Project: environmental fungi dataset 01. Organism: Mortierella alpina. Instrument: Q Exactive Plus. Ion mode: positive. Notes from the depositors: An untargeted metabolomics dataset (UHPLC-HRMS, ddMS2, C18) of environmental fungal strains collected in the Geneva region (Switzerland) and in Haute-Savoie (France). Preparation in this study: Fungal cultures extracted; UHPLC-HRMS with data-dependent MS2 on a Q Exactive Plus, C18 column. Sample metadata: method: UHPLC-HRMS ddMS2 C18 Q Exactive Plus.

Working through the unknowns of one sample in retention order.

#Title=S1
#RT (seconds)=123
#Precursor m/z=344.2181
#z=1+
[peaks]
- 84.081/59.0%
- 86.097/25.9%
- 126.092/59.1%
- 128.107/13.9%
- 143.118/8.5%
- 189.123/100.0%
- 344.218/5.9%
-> No confident match or formula.

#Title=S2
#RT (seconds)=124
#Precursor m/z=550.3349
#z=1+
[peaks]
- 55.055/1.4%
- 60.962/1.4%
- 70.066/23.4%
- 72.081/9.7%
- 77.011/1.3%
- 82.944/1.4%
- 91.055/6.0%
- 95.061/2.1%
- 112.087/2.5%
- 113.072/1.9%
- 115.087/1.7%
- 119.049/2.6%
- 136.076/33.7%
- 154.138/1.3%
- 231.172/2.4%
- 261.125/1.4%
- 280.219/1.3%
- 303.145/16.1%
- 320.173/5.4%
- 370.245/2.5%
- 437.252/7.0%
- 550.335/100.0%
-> No confident match or formula.

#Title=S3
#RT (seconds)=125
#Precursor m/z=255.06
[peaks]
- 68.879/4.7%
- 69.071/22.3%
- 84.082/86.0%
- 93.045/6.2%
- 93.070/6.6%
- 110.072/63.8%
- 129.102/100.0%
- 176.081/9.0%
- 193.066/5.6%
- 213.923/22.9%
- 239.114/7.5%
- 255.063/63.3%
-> Unknown.

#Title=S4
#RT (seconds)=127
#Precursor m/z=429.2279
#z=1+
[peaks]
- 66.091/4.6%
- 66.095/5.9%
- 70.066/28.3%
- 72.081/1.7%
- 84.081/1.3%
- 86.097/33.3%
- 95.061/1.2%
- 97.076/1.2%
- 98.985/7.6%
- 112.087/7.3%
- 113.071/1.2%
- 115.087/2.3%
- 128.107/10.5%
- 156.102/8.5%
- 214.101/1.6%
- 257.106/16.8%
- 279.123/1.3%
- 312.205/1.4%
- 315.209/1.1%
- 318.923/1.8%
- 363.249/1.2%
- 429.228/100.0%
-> No confident match or formula.

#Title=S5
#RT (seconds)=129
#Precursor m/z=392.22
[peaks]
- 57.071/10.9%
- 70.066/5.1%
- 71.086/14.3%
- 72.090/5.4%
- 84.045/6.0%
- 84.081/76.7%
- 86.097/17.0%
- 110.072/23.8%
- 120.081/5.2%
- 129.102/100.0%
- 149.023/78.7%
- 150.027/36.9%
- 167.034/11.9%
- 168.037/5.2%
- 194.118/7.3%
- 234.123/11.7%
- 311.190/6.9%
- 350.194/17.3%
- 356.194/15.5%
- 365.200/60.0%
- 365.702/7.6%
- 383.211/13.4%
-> No annotation.

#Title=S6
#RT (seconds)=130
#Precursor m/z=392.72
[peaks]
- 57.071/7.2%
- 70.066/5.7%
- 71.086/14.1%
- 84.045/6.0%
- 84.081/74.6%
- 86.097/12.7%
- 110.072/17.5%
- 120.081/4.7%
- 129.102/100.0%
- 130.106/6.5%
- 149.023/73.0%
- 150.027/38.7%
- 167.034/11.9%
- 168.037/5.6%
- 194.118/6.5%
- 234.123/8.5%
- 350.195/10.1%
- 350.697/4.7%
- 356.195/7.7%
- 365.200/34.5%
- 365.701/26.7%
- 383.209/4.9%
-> Unassigned.

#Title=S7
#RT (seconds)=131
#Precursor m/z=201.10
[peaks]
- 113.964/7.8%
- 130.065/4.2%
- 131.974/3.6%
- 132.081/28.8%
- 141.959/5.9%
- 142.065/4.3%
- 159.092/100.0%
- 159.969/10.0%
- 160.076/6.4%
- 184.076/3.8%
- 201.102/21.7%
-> Not annotated.

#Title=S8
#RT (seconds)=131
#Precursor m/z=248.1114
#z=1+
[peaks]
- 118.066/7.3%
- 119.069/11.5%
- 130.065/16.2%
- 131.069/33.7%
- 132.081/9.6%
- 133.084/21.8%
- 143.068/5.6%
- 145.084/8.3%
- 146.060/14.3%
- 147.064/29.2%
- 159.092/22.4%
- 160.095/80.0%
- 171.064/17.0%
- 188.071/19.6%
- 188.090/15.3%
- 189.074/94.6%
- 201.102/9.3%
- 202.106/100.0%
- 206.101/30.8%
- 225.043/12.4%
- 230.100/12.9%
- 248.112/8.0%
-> Composition C13H15N2O3+; not identified further. The selected precursor is its M+1 isotope peak.

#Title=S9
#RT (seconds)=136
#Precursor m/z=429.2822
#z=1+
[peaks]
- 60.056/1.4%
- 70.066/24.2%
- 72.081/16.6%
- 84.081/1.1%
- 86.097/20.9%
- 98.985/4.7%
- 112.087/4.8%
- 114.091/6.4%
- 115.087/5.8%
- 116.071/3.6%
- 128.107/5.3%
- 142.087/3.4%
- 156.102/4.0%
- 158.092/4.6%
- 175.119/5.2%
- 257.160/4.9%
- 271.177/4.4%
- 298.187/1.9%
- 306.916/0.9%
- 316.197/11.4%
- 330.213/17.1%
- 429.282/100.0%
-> No confident match or formula.

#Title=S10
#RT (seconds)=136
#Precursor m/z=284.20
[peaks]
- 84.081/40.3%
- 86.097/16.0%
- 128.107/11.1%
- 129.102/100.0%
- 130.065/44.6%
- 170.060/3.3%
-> Unknown.

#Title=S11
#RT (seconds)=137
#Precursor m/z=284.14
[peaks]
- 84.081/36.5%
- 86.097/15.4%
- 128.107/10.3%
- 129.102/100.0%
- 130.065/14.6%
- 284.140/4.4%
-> No annotation.

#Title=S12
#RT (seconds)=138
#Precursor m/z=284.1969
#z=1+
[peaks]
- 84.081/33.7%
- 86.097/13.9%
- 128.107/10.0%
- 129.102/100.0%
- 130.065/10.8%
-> No confident match or formula.

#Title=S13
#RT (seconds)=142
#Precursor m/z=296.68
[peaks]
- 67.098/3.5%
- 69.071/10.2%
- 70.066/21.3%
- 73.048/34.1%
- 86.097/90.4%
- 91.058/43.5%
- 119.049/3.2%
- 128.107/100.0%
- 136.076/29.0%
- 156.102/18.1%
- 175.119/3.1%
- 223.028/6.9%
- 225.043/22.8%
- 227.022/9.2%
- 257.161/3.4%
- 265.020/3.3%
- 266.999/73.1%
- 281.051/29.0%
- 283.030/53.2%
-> Unknown.

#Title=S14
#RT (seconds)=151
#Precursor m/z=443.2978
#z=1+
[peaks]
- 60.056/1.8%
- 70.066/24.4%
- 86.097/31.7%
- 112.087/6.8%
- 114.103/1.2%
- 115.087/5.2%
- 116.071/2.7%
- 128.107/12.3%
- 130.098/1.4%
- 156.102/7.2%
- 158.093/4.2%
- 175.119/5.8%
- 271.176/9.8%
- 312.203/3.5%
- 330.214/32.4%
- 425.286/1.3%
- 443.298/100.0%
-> No annotation.

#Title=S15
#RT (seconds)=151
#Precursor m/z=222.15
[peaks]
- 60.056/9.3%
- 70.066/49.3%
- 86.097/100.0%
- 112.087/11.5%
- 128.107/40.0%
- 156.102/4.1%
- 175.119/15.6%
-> No annotation.

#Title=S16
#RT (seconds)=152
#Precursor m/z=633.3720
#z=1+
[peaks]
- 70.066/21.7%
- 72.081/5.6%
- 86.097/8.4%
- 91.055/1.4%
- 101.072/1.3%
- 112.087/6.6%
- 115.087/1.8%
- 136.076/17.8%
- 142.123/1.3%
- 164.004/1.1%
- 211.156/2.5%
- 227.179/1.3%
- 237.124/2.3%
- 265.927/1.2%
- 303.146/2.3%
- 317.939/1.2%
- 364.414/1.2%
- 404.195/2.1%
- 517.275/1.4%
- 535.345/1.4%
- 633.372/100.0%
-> Unassigned.

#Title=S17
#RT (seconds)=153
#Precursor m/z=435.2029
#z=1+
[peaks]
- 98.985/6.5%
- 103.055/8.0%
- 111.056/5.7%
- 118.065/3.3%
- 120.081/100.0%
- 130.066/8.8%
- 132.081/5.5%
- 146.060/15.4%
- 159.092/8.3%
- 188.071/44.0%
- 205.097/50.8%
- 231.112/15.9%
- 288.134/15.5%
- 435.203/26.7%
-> Not annotated.

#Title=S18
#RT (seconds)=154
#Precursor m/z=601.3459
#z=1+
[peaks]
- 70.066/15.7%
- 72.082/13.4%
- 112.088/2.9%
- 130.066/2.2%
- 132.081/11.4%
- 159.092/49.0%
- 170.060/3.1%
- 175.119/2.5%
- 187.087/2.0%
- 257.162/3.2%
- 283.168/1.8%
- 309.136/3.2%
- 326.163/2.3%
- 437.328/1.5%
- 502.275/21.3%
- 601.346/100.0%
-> No confident match or formula.

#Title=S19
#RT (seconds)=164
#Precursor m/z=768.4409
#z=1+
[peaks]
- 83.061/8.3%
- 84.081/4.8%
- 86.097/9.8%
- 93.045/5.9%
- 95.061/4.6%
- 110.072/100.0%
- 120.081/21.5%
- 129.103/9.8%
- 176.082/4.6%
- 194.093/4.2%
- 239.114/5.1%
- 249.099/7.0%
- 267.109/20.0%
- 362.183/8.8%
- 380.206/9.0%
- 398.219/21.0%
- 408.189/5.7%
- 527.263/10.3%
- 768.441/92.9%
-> No annotation.

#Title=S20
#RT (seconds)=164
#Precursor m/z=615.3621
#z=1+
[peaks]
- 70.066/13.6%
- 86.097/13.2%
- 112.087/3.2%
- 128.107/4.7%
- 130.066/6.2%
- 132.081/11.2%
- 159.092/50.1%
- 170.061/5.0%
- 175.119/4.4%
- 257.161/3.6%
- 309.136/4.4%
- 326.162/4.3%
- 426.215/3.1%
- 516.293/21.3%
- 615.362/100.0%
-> No annotation.

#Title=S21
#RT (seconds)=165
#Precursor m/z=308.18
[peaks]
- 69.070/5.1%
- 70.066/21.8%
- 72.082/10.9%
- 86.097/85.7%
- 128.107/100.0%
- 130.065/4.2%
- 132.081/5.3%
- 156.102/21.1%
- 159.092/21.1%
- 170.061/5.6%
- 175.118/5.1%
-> Unassigned.

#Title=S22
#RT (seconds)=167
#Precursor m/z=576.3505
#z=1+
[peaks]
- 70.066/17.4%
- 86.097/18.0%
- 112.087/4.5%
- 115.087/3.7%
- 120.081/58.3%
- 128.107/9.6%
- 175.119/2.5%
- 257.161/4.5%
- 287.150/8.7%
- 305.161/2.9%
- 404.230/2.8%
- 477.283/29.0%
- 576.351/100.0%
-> No annotation.
